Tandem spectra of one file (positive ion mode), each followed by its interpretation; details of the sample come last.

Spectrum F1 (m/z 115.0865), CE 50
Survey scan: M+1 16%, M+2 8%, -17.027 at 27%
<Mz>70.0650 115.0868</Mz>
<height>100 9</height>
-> The ion is C5H11N2O+. May be an in-source fragment. Retention 935 s.
Peak formulas, by exact mass: m/z 70.0650 C4H8N+ loss of CH3NO | m/z 115.0868 C5H11N2O+ precursor

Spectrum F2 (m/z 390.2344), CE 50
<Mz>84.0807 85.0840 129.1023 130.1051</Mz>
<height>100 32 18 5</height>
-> [M+H]+ of C16H31N5O6; a weak lead is aspartyllysyllysine, NCCCCC(NC(=O)C(CCCCN)NC(=O)C(N)CC(=O)O)C(=O)O or something close to it. The spectrum may be mixed. Retention 941 s.
Peak formulas, by exact mass: m/z 84.0807 C5H10N+ | m/z 129.1023 C6H13N2O+

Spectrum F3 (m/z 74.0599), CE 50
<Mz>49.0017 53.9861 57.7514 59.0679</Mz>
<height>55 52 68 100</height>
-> Tentative composition C3H8NO+. Much of the strong signal is not assigned to this ion. Retention 944 s.

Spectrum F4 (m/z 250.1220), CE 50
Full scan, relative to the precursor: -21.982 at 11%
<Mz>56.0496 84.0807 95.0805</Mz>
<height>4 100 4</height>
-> Tentative composition C9H20N3O3S+. Retention 940 s.
Structure candidates for C9H19N3O3S [M+H]+, most likely first: lysylcysteine, NCCCCC(N)C(=O)NC(CS)C(=O)O (0.28) | none of these (0.72)
Peak formulas, by exact mass: m/z 56.0496 C3H6N+ | m/z 84.0807 C5H10N+

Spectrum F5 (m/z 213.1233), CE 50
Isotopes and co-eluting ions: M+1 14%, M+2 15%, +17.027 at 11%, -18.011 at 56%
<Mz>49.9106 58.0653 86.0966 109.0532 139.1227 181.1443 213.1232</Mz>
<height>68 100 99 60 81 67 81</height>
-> Tentative composition C10H17N2O3+. Retention 935 s.
Peak formulas, by exact mass: m/z 58.0653 C3H8N+ | m/z 86.0966 C5H12N+ | m/z 139.1227 C8H15N2+ loss of C2H2O3 | m/z 213.1232 C10H17N2O3+ precursor

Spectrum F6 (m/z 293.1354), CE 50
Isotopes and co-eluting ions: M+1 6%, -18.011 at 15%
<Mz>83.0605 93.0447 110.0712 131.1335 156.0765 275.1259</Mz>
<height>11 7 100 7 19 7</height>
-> [M+H]+ of C12H16N6O3; probably His-his, NC(Cc1c[nH]cn1)C(=O)NC(Cc1c[nH]cn1)C(=O)O or a near isomer. Likely class: Carboxylic acids and derivatives. Retention 936 s.
Structure candidates for C12H16N6O3 [M+H]+, most likely first: His-his, NC(Cc1c[nH]cn1)C(=O)NC(Cc1c[nH]cn1)C(=O)O (0.77) | none of these (0.23)
Peak formulas, by exact mass: m/z 83.0605 C4H7N2+ | m/z 93.0447 C5H5N2+ | m/z 110.0712 C5H8N3+ | m/z 156.0765 C6H10N3O2+ | m/z 275.1259 C12H15N6O2+ loss of H2O

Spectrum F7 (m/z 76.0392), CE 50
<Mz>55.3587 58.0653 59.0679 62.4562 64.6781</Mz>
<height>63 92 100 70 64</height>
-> Tentative composition C2H6NO2+. Much of the strong signal is not assigned to this ion. Retention 933 s.

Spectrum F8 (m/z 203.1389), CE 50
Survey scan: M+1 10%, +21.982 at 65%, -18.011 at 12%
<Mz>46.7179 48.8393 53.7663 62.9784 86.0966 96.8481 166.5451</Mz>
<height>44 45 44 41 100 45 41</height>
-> The ion is C9H19N2O3+. A better scan would help confirm this. Much of the strong signal is not assigned to this ion. Retention 936 s.

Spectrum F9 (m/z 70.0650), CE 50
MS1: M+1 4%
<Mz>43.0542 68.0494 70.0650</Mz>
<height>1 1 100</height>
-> The ion is C4H8N+. Retention 940 s.
Peak formulas, by exact mass: m/z 43.0542 C3H7+ loss of HCN | m/z 70.0650 C4H8N+ precursor

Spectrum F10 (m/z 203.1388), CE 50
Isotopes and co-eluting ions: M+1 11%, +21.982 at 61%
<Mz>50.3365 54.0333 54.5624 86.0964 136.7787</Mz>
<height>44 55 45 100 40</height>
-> Likely formula C9H18N2O3 ([M+H]+, ion C9H19N2O3+). Likely class: Carboxylic acids and derivatives. A better scan would help confirm this. Retention 947 s.
Structure candidates for C9H18N2O3 [M+H]+, most likely first: Ala-Ile, CCC(C)C(NC(=O)C(C)N)C(=O)O (0.22) | Ala-Leu, CC(C)CC(NC(=O)C(C)N)C(=O)O (0.04) | none of these (0.74)
Peak formulas, by exact mass: m/z 54.0333 C3H4N+ | m/z 86.0964 C5H12N+

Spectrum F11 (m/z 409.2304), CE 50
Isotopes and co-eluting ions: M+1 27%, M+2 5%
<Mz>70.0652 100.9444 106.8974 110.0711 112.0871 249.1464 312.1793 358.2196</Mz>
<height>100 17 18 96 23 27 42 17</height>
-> Likely formula C17H28N8O4 ([M+H]+, ion C17H29N8O4+). Retention 949 s.
Structure candidates for C17H28N8O4 [M+H]+, most likely first: NC(N)=NCCCC(NC(=O)C(Cc1cnc[nH]1)NC(=O)C1CCCN1)C(=O)O (0.16) | NC(N)=NCCCC(N)C(=O)NC(Cc1cnc[nH]1)C(=O)N1CCCC1C(=O)O (0.08) | none of these (0.76)
Peak formulas, by exact mass: m/z 70.0652 C4H8N+ | m/z 110.0711 C5H8N3+ | m/z 112.0871 C5H10N3+ | m/z 249.1464 C11H17N6O+ | m/z 312.1793 C14H24N4O4+•

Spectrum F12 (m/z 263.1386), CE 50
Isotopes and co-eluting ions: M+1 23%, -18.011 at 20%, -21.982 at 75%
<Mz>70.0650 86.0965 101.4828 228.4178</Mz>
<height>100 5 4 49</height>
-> Tentative composition C14H19N2O3+. Retention 942 s.
Structure candidates for C14H18N2O3 [M+H]+, most likely first: Prolylyphenylalanine, O=C(O)C(Cc1ccccc1)NC(=O)C1CCCN1 (0.29) | none of these (0.71)
Peak formulas, by exact mass: m/z 70.0650 C4H8N+ | m/z 86.0965 C5H12N+

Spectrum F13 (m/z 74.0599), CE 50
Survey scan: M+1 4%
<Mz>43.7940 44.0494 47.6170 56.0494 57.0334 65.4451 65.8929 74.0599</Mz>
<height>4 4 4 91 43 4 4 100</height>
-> Likely formula C3H7NO ([M+H]+, ion C3H8NO+). Retention 941 s.
Structure candidates for C3H7NO [M+H]+, most likely first: Aminoacetone, CC(=O)CN (0.25) | Propanamide, CCC(N)=O (0.04) | none of these (0.71)
Peak formulas, by exact mass: m/z 44.0494 C2H6N+ loss of CH2O | m/z 56.0494 C3H6N+ loss of H2O | m/z 57.0334 C3H5O+ loss of NH3 | m/z 74.0599 C3H8NO+ precursor

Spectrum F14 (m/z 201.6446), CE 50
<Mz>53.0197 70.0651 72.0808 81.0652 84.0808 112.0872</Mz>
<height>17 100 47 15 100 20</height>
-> Unassigned. Retention 943 s.

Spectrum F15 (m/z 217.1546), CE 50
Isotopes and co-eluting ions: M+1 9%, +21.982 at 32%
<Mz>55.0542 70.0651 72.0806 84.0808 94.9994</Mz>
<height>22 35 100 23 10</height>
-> Likely formula C10H20N2O3 ([M+H]+, ion C10H21N2O3+). Retention 940 s.
Structure candidates for C10H20N2O3 [M+H]+, most likely first: Valylvaline, CC(C)C(N)C(=O)NC(C(=O)O)C(C)C (0.13) | none of these (0.87)
Peak formulas, by exact mass: m/z 55.0542 C4H7+ | m/z 70.0651 C4H8N+ | m/z 72.0806 C4H10N+ | m/z 84.0808 C5H10N+

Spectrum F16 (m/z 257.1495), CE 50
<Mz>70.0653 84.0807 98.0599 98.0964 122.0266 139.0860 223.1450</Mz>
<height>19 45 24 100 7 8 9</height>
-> Likely formula C12H20N2O4 ([M+H]+, ion C12H21N2O4+). Likely class: Carboxylic acids and derivatives. The spectrum may be mixed. Retention 947 s.
Structure candidates for C12H20N2O4 [M+H]+, most likely first: CCC(C)C(NC(=O)CN1CCCC1=O)C(=O)O (0.10) | CC(C)CC(NC(=O)C1CCCN1C=O)C(=O)O (in silico) (0.06) | CCC(C)C(NC(=O)C1CCCN1C=O)C(=O)O (in silico) (0.05) | CC(C)CC(NC(=O)CN1CCCC1=O)C(=O)O (0.03) | none of these (0.76)
Peak formulas, by exact mass: m/z 70.0653 C4H8N+ | m/z 84.0807 C5H10N+ | m/z 98.0599 C5H8NO+ | m/z 98.0964 C6H12N+ | m/z 139.0860 C7H11N2O+

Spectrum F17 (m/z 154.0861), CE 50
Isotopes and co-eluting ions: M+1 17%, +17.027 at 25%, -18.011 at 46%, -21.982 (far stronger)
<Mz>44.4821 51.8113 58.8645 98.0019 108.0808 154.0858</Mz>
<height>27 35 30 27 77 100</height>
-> The ion is C8H12NO2+. A better scan would help confirm this. Retention 939 s.

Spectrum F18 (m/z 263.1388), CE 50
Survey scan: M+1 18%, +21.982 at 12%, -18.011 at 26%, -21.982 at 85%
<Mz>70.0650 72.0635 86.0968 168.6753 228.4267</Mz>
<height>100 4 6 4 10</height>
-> Tentative composition C14H19N2O3+. Retention 936 s.
Structure candidates for C14H18N2O3 [M+H]+, most likely first: Prolylyphenylalanine, O=C(O)C(Cc1ccccc1)NC(=O)C1CCCN1 (0.27) | none of these (0.73)
Peak formulas, by exact mass: m/z 70.0650 C4H8N+ | m/z 86.0968 C5H12N+

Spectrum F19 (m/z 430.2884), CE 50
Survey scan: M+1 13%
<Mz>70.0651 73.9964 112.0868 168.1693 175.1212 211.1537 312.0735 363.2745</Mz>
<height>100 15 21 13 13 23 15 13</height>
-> Small ions: 112.0868 C5H10N3+, 70.0651 C4H8N+. Retention 933 s.

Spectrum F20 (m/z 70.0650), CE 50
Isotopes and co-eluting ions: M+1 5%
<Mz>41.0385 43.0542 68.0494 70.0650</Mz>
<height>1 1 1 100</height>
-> The ion is C4H8N+. Retention 936 s.
Peak formulas, by exact mass: m/z 41.0385 C3H5+ loss of CH3N | m/z 43.0542 C3H7+ loss of HCN | m/z 70.0650 C4H8N+ precursor

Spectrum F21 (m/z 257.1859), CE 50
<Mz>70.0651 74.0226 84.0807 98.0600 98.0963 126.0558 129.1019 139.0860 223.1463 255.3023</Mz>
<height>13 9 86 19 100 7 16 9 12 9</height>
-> Likely formula C13H24N2O3 ([M+H]+, ion C13H25N2O3+). Likely class: Carboxylic acids and derivatives. The spectrum may be mixed. Retention 941 s.
Peak formulas, by exact mass: m/z 70.0651 C4H8N+ | m/z 74.0226 C2H4NO2+ | m/z 84.0807 C5H10N+ | m/z 98.0600 C5H8NO+ | m/z 98.0963 C6H12N+ | m/z 126.0558 C6H8NO2+ | m/z 129.1019 C6H13N2O+ | m/z 139.0860 C7H11N2O+

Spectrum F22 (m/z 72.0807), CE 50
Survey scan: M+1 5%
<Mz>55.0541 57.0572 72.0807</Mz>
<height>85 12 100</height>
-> The ion is C4H10N+. May be an in-source fragment. Retention 940 s.
Peak formulas, by exact mass: m/z 55.0541 C4H7+ loss of NH3 | m/z 72.0807 C4H10N+ precursor

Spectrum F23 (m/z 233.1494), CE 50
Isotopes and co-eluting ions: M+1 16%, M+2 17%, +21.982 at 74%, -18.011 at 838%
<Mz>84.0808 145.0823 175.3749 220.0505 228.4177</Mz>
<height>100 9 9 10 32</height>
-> The ion is C10H21N2O4+. Likely class: Carboxylic acids and derivatives. Retention 939 s.
Peak formulas, by exact mass: m/z 84.0808 C5H10N+

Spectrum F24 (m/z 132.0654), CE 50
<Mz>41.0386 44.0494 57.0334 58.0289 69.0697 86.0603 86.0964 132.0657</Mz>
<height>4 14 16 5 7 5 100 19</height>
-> The ion is C5H10NO3+. Much of the strong signal is not assigned to this ion. The spectrum may be mixed. Retention 946 s.

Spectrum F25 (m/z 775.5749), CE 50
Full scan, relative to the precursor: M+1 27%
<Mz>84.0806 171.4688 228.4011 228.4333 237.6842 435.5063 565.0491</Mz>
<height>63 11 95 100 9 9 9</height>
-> Tentative composition C36H75N10O8+. This ion alone may not settle the call. Much of the strong signal is not assigned to this ion. Retention 943 s.

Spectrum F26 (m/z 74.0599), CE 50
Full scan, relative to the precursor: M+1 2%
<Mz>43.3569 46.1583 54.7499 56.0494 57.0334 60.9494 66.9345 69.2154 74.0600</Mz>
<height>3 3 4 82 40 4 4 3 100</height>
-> The ion is C3H8NO+. Retention 949 s.
Structure candidates for C3H7NO [M+H]+, most likely first: 2-aminoprop-2-en-1-ol, C=C(N)CO (0.28) | Propanamide, CCC(N)=O (0.12) | Aminoacetone, CC(=O)CN (0.10) | N-Methylacetamide, CNC(C)=O (0.10) | 3-aminoprop-2-en-1-ol, NC=CCO (0.07) | none of these (0.33)
Peak formulas, by exact mass: m/z 56.0494 C3H6N+ loss of H2O | m/z 57.0334 C3H5O+ loss of NH3 | m/z 74.0600 C3H8NO+ precursor

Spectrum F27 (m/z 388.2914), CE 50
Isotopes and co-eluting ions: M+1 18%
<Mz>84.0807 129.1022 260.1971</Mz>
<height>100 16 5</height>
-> Likely formula C18H37N5O4 ([M+H]+, ion C18H38N5O4+). Retention 943 s.
Structure candidates for C18H37N5O4 [M+H]+, most likely first: lysylleucyllysine, CC(C)CC(NC(=O)C(N)CCCCN)C(=O)NC(CCCCN)C(=O)O (0.13) | leucyllysyllysine, CC(C)CC(N)C(=O)NC(CCCCN)C(=O)NC(CCCCN)C(=O)O (0.04) | lysylisoleucyllysine, CCC(C)C(NC(=O)C(N)CCCCN)C(=O)NC(CCCCN)C(=O)O (0.04) | none of these (0.79)
Peak formulas, by exact mass: m/z 84.0807 C5H10N+ | m/z 129.1022 C6H13N2O+ | m/z 260.1971 C12H26N3O3+

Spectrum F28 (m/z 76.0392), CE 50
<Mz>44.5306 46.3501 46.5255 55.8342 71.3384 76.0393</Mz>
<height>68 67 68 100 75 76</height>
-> Tentative composition C2H6NO2+. A better scan would help confirm this. Much of the strong signal is not assigned to this ion. Retention 938 s.

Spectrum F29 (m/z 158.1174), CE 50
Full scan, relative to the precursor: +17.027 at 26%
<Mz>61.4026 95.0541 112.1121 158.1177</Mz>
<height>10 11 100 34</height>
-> Likely formula C8H15NO2 ([M+H]+, ion C8H16NO2+). Likely class: Carboxylic acids and derivatives. A better scan would help confirm this. Retention 936 s.
Peak formulas, by exact mass: m/z 112.1121 C7H14N+ loss of CH2O2 | m/z 158.1177 C8H16NO2+ precursor

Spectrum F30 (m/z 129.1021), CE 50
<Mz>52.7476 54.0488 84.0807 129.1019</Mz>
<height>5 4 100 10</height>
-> Likely formula C6H12N2O ([M+H]+, ion C6H13N2O+). Likely class: Carboxylic acids and derivatives. A better scan would help confirm this. Retention 945 s.
Structure candidates for C6H12N2O [M+H]+, most likely first: NC1CCCCNC1=O (0.31) | none of these (0.69)
Peak formulas, by exact mass: m/z 84.0807 C5H10N+ loss of CH3NO | m/z 129.1019 C6H13N2O+ precursor

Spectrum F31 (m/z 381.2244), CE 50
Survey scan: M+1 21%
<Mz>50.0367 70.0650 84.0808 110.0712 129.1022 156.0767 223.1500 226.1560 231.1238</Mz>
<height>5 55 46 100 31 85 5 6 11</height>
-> [M+H]+ of C17H28N6O4; a weak lead is NCCCCC(NC(=O)C1CCCN1)C(=O)NC(Cc1cnc[nH]1)C(=O)O or something close to it. Likely class: Polypeptides. Retention 935 s.
Structure candidates for C17H28N6O4 [M+H]+, most likely first: NCCCCC(NC(=O)C1CCCN1)C(=O)NC(Cc1cnc[nH]1)C(=O)O (0.67) | none of these (0.33)
Peak formulas, by exact mass: m/z 70.0650 C4H8N+ | m/z 84.0808 C5H10N+ | m/z 110.0712 C5H8N3+ | m/z 129.1022 C6H13N2O+ | m/z 156.0767 C6H10N3O2+ | m/z 231.1238 C12H15N4O+

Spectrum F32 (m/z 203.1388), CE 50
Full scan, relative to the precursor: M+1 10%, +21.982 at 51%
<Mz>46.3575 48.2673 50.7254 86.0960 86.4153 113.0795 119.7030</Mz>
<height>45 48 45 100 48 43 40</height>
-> The ion is C9H19N2O3+. A better scan would help confirm this. Much of the strong signal is not assigned to this ion. Retention 942 s.

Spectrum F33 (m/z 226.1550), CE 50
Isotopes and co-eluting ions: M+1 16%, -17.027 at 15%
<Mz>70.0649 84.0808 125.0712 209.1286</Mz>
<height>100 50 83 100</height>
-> Likely formula C11H19N3O2 ([M+H]+, ion C11H20N3O2+). Likely class: Carboxylic acids and derivatives. Retention 948 s.
Structure candidates for C11H19N3O2 [M+H]+, most likely first: NCCCCC1NC(=O)C2CCCN2C1=O (0.30) | none of these (0.70)
Peak formulas, by exact mass: m/z 70.0649 C4H8N+ | m/z 84.0808 C5H10N+ | m/z 125.0712 C6H9N2O+ | m/z 209.1286 C11H17N2O2+ loss of NH3

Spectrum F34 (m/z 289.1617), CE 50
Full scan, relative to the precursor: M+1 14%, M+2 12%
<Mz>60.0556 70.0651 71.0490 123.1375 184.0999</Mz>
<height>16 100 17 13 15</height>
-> Likely formula C10H20N6O4 ([M+H]+, ion C10H21N6O4+). Likely class: Carboxylic acids and derivatives. A better scan would help confirm this. Retention 933 s.
Peak formulas, by exact mass: m/z 70.0651 C4H8N+ | m/z 71.0490 C4H7O+

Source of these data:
Source: Escherichia coli
Instrument: Thermo Orbitrap Exploris 240
Time: 4 h
Dose: 4x MIC
Material: culture supernatant
Strain: clinical isolate
Data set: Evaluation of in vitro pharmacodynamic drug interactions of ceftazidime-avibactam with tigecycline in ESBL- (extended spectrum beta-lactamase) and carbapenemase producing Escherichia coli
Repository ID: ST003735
